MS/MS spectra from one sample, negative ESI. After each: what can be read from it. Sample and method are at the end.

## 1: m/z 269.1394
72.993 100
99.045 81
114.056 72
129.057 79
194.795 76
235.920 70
Tentative composition C14H21O5-. A better scan would help confirm this. Confidence 0.80. The spectrum may be mixed. It comes off at 352 s. Energy setting: 30.
Fragment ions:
72.993: C2HO3- (C12H20O2 lost)
99.045: C5H7O2- (C9H14O3 lost)
129.057: C6H9O3- (C8H12O2 lost)

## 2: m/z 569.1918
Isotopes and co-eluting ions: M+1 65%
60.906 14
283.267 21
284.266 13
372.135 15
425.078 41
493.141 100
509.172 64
Precursor loses C2H4O2 to 509.172. It comes off at 352 s. Energy setting: 30.

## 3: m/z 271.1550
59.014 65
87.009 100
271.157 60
Tentative composition C14H23O5-. Confidence 0.62. The spectrum may be mixed. It comes off at 352 s. Energy setting: 30.
Fragment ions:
59.014: C2H3O2-
87.009: C3H3O3- (C11H20O2 lost)
271.157: C14H23O5- (precursor)

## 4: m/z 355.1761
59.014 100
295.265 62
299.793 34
Tentative composition C18H27O7-. A better scan would help confirm this. Confidence 0.80. The spectrum may be mixed. It comes off at 352 s. Energy setting: 30.
Fragment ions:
59.014: C2H3O2-

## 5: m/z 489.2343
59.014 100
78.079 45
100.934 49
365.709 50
Tentative composition C23H37O11-. A better scan would help confirm this. The spectrum may be mixed. It comes off at 353 s. Energy setting: 30.

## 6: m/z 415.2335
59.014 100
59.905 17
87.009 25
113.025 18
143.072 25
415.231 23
Tentative composition C21H35O8-. Confidence 0.85. The spectrum may be mixed. It comes off at 353 s. Energy setting: 30.
Fragment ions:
59.014: C2H3O2-
87.009: C3H3O3-
113.025: C5H5O3-
143.072: C7H11O3-
415.231: C21H35O8- (precursor)

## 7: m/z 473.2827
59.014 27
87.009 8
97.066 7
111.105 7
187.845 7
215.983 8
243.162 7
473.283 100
Not annotated. The spectrum may be mixed. It comes off at 353 s. Energy setting: 30.

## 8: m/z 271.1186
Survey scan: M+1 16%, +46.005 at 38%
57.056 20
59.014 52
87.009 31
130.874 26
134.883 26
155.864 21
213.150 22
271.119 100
Composition C13H19O6-; not identified further. A better scan would help confirm this. It comes off at 353 s. Energy setting: 30.

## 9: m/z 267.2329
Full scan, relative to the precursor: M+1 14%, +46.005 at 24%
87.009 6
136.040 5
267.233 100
Tentative composition C17H31O2-. This ion alone may not settle the call. It comes off at 353 s. Energy setting: 30.

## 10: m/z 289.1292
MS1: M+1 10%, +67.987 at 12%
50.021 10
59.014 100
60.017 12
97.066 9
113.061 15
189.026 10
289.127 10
Tentative composition C13H21O7-. Confidence 0.80. It comes off at 353 s. Energy setting: 30.
Fragment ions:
59.014: C2H3O2-
97.066: C6H9O- (C7H12O6 lost)
113.061: C6H9O2- (C7H12O5 lost)
289.127: C13H21O7- (precursor)

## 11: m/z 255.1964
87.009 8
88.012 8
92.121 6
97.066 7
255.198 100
Tentative composition C15H27O3-. Confidence 0.88. The spectrum may be mixed. It comes off at 353 s. Energy setting: 30.
Fragment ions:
87.009: C3H3O3- (C12H24 lost)
97.066: C6H9O- (C9H18O2 lost)
255.198: C15H27O3- (precursor)

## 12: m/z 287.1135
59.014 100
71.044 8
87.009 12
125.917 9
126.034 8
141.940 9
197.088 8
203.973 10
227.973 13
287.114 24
Tentative composition C13H19O7-. A better scan would help confirm this. Confidence 0.83. The spectrum may be mixed. It comes off at 353 s. Energy setting: 30.
Fragment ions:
59.014: C2H3O2-
87.009: C3H3O3-
287.114: C13H19O7- (precursor)

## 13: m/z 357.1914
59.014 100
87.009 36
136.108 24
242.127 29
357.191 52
Tentative composition C18H29O7-. Confidence 0.88. The spectrum may be mixed. It comes off at 354 s. Energy setting: 30.
Fragment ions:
59.014: C2H3O2-
87.009: C3H3O3-
357.191: C18H29O7- (precursor)

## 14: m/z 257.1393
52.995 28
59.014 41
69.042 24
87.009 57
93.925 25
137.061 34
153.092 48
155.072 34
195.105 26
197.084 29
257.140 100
Tentative composition C13H21O5-. Confidence 0.59. The spectrum may be mixed. It comes off at 354 s. Energy setting: 30.
Fragment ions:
59.014: C2H3O2- (C11H18O3 lost)
87.009: C3H3O3- (C10H18O2 lost)
137.061: C8H9O2- (C5H12O3 lost)
153.092: C9H13O2- (C4H8O3 lost)
155.072: C8H11O3- (C5H10O2 lost)
257.140: C13H21O5- (precursor)

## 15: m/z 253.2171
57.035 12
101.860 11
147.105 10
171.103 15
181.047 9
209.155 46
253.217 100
Ion C16H29O2-, likely [M-H]- of C16H30O2; structure open. A better scan would help confirm this. Confidence 0.71. The spectrum may be mixed. It comes off at 354 s. Energy setting: 30.
Fragment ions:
57.035: C3H5O- (C13H24O lost)
209.155: C13H21O2- (C3H8 lost)
253.217: C16H29O2- (precursor)

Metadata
Mass spectrometer: Thermo Orbitrap ID-X Tribrid
Study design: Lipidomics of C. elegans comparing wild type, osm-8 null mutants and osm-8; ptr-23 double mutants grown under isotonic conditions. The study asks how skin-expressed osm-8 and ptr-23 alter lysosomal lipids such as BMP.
This injection: run type: pooled QC; method: negative mode lipidomics, C18; chromatography: Reversed phase; Thermo Accucore Vanquish C18+ UHPLC (100 x 2.1mm, 1.5um); material: Worms
Title: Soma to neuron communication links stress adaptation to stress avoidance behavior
